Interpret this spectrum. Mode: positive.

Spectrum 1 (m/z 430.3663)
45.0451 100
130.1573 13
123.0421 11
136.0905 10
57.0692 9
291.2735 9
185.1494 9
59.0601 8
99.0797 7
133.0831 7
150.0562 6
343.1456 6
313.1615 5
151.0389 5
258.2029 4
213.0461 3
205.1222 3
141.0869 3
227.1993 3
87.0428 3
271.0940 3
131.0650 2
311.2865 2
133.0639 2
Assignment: Low-mass fragments fit 59.0601 C2H7N2+, 57.0692 C4H9+. No formula scored well. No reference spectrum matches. Observed at 198 s.

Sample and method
Species: Homo sapiens
MS platform: 6545 Q-TOF LC/MS
Dose: 2 uL injection
Study: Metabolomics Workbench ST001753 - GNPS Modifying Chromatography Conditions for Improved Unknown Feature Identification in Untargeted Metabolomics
Tags: GNPS
Accession: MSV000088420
